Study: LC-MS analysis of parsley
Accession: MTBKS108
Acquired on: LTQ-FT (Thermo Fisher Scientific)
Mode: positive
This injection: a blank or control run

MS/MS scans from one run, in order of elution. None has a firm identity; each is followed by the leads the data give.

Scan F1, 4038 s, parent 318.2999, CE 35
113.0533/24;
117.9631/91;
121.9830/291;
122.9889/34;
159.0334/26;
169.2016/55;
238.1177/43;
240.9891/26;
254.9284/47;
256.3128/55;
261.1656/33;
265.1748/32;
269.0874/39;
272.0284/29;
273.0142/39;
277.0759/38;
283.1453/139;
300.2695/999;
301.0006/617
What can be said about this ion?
Best ion formula, uncertain: C18H40NO3+. Much of the strong signal is not assigned to this ion.

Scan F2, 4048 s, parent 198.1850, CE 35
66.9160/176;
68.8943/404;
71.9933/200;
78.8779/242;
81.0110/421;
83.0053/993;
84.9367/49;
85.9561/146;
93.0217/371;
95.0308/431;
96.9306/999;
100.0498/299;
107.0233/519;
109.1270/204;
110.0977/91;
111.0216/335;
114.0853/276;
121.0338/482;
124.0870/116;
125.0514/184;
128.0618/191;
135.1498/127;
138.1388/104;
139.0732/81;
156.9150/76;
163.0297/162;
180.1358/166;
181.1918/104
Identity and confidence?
Best ion formula, uncertain: C12H24NO+. Much of the strong signal is not assigned to this ion.

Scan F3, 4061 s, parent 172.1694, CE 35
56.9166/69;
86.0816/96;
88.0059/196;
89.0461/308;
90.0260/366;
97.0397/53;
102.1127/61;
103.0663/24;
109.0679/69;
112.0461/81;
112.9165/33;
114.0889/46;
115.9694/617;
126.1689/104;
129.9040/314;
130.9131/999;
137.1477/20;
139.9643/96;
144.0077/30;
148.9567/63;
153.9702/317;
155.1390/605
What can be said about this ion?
Best ion formula, uncertain: C10H22NO+. Much of the strong signal is not assigned to this ion.

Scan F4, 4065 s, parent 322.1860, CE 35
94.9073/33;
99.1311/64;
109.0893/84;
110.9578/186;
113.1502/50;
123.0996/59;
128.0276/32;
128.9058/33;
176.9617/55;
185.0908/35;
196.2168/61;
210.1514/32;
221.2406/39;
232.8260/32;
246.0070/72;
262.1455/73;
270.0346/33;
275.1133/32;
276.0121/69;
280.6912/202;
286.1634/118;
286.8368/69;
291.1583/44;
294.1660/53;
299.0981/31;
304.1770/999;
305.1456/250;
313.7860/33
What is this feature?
No confident formula. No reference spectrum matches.

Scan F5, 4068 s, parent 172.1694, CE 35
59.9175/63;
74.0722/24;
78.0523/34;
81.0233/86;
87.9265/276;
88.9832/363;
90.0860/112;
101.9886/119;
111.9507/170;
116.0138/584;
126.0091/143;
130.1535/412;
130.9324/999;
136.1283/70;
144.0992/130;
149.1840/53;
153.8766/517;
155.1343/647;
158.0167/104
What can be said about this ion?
Best ion formula, uncertain: C10H22NO+. Much of the strong signal is not assigned to this ion. The spectrum may be mixed.

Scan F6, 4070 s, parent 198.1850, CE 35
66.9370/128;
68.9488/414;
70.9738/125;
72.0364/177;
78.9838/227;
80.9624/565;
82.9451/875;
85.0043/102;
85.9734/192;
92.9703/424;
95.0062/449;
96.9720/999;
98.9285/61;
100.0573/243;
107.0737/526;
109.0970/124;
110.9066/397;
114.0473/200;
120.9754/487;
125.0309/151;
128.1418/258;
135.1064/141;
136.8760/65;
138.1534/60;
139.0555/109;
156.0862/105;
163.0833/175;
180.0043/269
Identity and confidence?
Best ion formula, uncertain: C12H24NO+. Much of the strong signal is not assigned to this ion.

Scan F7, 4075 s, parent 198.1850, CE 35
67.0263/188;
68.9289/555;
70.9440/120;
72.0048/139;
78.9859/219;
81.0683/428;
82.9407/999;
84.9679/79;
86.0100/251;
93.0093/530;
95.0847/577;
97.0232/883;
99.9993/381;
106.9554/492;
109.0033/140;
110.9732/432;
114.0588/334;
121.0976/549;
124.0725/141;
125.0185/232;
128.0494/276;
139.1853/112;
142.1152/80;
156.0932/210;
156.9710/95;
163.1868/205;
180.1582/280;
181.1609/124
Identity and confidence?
Best ion formula, uncertain: C12H24NO+. Much of the strong signal is not assigned to this ion. The spectrum may be mixed.

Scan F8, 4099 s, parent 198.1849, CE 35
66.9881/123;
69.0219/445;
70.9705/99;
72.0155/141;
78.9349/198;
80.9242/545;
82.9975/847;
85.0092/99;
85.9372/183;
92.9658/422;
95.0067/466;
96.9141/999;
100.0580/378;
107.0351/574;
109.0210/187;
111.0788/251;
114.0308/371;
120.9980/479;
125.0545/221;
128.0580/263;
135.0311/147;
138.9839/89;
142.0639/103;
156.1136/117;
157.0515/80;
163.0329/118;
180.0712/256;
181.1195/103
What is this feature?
Best ion formula, uncertain: C12H24NO+. Much of the strong signal is not assigned to this ion. The spectrum may be mixed.

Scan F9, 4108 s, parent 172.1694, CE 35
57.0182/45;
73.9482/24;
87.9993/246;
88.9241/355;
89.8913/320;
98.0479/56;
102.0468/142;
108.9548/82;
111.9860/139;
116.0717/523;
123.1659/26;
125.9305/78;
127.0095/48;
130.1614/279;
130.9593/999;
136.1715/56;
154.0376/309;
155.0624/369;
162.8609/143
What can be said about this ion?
Best ion formula, uncertain: C10H22NO+. This scan alone may not settle the call. Much of the strong signal is not assigned to this ion. The spectrum may be mixed.

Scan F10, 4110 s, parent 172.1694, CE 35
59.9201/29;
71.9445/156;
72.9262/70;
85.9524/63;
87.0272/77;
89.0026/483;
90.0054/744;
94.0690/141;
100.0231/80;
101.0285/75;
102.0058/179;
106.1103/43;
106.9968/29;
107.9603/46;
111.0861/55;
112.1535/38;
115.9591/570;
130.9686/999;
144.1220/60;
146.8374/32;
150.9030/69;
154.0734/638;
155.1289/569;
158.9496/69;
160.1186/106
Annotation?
Best ion formula, uncertain: C10H22NO+. Much of the strong signal is not assigned to this ion. The spectrum may be mixed.

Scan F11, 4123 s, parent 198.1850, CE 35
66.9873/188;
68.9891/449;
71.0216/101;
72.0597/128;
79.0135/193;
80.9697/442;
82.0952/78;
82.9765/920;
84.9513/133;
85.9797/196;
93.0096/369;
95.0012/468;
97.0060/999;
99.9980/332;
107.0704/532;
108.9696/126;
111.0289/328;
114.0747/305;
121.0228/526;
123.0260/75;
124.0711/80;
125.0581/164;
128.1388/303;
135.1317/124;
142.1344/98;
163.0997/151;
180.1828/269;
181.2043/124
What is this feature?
Best ion formula, uncertain: C12H24NO+. Much of the strong signal is not assigned to this ion.

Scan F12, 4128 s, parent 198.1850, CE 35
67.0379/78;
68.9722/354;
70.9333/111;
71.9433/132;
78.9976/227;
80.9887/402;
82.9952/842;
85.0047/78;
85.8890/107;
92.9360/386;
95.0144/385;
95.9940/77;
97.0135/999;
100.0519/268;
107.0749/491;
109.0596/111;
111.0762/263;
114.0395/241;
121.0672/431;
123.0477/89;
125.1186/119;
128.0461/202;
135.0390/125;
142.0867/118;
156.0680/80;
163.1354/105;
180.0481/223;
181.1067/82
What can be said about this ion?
Best ion formula, uncertain: C12H24NO+. Much of the strong signal is not assigned to this ion.

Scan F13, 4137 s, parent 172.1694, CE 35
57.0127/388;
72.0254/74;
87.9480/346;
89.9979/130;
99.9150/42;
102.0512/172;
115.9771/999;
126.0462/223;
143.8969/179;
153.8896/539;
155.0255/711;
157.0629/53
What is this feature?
Best ion formula, uncertain: C10H22NO+. Much of the strong signal is not assigned to this ion. The spectrum may be mixed.

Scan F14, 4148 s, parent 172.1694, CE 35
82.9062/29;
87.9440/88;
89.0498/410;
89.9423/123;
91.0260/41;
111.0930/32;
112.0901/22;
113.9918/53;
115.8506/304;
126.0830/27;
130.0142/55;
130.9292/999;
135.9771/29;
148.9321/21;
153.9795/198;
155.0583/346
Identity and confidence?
Best ion formula, uncertain: C10H22NO+. Much of the strong signal is not assigned to this ion. The spectrum may be mixed.

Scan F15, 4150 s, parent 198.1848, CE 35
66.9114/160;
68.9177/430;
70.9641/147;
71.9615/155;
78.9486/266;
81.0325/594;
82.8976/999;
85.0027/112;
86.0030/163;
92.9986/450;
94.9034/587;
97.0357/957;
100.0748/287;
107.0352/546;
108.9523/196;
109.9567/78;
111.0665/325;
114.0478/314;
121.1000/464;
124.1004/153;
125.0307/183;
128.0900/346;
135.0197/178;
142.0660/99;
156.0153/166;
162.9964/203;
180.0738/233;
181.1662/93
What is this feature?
No confident formula. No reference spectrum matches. The spectrum may be mixed.

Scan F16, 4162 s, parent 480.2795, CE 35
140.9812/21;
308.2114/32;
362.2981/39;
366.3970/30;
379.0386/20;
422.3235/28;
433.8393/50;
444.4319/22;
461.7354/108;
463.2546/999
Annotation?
Neutral losses: NH3 to 463.2546. No confident formula. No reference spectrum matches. The spectrum may be mixed.

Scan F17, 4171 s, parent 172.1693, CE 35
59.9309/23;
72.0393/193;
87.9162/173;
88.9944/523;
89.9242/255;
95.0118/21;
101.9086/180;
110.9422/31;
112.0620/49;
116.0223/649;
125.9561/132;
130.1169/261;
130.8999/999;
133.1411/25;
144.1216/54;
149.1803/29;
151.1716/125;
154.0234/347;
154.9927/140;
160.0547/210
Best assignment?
Best ion formula, uncertain: C10H22NO+. Much of the strong signal is not assigned to this ion.

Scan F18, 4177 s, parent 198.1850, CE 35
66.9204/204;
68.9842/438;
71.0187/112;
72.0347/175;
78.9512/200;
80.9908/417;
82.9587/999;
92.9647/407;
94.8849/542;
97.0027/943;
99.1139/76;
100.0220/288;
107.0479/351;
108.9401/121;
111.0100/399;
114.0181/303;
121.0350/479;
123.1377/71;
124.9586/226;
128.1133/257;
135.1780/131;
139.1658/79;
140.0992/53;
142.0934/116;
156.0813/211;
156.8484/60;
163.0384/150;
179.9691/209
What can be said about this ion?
Best ion formula, uncertain: C12H24NO+. Much of the strong signal is not assigned to this ion.

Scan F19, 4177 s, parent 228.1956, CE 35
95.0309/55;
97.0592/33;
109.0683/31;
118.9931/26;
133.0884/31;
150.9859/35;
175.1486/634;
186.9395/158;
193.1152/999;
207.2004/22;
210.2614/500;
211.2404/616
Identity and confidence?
Best ion formula, uncertain: C13H26NO2+. Much of the strong signal is not assigned to this ion.
